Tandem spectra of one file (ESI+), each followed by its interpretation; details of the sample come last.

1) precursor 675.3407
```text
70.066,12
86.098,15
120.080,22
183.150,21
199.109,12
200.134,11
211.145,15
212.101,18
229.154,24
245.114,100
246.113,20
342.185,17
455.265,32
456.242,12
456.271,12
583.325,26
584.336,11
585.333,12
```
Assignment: Low-mass fragments fit 70.066 C4H8N+. Formula: undetermined. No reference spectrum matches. It comes off at 247 s.

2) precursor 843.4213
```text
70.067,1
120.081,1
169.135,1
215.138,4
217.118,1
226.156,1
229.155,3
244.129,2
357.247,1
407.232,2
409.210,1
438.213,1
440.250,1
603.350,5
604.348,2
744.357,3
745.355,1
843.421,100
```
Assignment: Likely formula C38H60N8O12 ([M+Na]+, ion C38H60N8NaO12+). Another ion of the same compound would help confirm this. It comes off at 210 s.
Assigned peaks: 120.081 C8H10N+; 215.138 C10H19N2O3+; 843.421 C38H60N8NaO12+ precursor

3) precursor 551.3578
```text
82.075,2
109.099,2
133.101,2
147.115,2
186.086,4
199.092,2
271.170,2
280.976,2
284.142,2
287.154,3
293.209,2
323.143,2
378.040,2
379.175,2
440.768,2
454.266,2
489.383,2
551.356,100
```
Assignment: Tentative composition C29H52NaO8+. Another ion of the same compound would help confirm this. It comes off at 437 s.

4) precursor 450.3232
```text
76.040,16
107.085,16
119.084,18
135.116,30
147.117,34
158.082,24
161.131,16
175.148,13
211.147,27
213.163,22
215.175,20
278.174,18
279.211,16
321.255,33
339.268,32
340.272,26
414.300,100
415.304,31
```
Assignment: Tentatively glycodeoxycholic acid, CC(CCC(=O)NCC(=O)O)C1CCC2C3CCC4CC(O)CCC4(C)C3CC(O)C12C (C26H43NO5, [M+H]+). Class: Steroids and steroid derivatives. It comes off at 323 s.
Assigned peaks: 76.040 C2H6NO2+; 107.085 C8H11+; 119.084 C9H11+; 135.116 C10H15+; 147.117 C11H15+; 158.082 C7H12NO3+; 175.148 C13H19+; 211.147 C16H19+; 213.163 C16H21+; 278.174 C16H24NO3+; 321.255 C24H33+; 339.268 C24H35O+; 414.300 C26H40NO3+ (loss of 2 H2O)
Possible structures for C26H43NO5 [M+H]+ (probability): glycodeoxycholic acid, CC(CCC(=O)NCC(=O)O)C1CCC2C3CCC4CC(O)CCC4(C)C3CC(O)C12C, p=0.64; Glycoursodeoxycholic acid, CC(CCC(=O)NCC(=O)O)C1CCC2C3C(O)CC4CC(O)CCC4(C)C3CCC12C, p=0.05; something else, p=0.31

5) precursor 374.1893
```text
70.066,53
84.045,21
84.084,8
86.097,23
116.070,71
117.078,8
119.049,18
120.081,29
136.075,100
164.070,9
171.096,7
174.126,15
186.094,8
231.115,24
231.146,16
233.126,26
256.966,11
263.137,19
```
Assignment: Low-mass fragments fit 120.081 C8H10N+, 116.070 C5H10NO2+, 86.097 C5H12N+, 84.045 C4H6NO+, 70.066 C4H8N+. Possible markers: 120.081 (phenylalanine immonium), 86.097 (leucine or isoleucine immonium), 84.045 (glutamate or glutamine fragment). Formula: undetermined. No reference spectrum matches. It comes off at 247 s.

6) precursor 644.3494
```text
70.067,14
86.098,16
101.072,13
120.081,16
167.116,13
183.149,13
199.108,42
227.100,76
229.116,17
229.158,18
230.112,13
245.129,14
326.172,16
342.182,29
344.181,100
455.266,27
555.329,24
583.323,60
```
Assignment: Low-mass fragments fit 120.081 C8H10N+, 101.072 C4H9N2O+. Possible markers: 120.081 (phenylalanine immonium). Formula: undetermined. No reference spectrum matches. It comes off at 249 s.

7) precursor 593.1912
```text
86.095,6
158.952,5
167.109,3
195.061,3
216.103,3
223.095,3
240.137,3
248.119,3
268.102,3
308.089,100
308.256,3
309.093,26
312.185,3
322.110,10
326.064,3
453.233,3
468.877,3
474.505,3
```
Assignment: [2M+Na]+ of C16H15NO4, probably Coumarin 343, O=C(O)c1cc2cc3c4c(c2oc1=O)CCCN4CCC3. Class: Coumarins and derivatives. Another ion of the same compound would help confirm this. It comes off at 311 s.
Assigned peaks: 86.095 C5H12N+; 158.952 C2NaO7+

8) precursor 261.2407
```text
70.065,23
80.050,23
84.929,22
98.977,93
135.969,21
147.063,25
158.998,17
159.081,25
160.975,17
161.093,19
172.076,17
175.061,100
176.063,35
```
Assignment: Formula: undetermined. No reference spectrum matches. It comes off at 432 s.

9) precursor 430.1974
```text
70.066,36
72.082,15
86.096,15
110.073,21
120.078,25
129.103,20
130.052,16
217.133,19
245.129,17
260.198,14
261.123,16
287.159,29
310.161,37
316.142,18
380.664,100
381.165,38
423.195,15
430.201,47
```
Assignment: Low-mass fragments fit 129.103 C6H13N2O+, 86.096 C5H12N+, 70.066 C4H8N+. Possible markers: 70.066 (proline immonium). Formula: undetermined. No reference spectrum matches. It comes off at 210 s.

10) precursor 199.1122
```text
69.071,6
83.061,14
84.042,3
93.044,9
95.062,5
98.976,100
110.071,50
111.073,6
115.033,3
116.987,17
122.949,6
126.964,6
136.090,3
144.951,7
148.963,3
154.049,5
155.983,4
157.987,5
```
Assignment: Low-mass fragments fit 69.071 C5H9+. Formula: undetermined. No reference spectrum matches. It comes off at 60 s.

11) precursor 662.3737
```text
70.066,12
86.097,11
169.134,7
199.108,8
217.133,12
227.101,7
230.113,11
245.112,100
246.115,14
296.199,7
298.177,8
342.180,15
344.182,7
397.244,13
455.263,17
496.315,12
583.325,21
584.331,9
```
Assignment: Low-mass fragments fit 86.097 C5H12N+, 70.066 C4H8N+. Formula: undetermined. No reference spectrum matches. It comes off at 232 s.

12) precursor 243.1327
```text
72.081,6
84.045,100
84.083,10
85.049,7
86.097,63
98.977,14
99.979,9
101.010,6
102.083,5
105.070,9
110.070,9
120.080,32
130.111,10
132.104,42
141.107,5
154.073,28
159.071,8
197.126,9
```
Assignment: Likely formula C11H18N2O4 ([M+H]+, ion C11H19N2O4+). Class: Carboxylic acids and derivatives. It comes off at 153 s.
Assigned peaks: 72.081 C4H10N+; 84.045 C4H6NO+; 86.097 C5H12N+; 105.070 C8H9+; 120.080 C8H10N+; 197.126 C10H17N2O2+ (loss of CH2O2)
Possible structures for C11H18N2O4 [M+H]+ (probability): Pyroglutamylleucine, CC(C)CC(NC(=O)C1CCC(=O)N1)C(=O)O, p=0.14; something else, p=0.86

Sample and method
Mass spectrometer: impact
Setting: static 24-well plate, 37 C
Medium: LB
Time: 72 h
Run type: medium control
Study: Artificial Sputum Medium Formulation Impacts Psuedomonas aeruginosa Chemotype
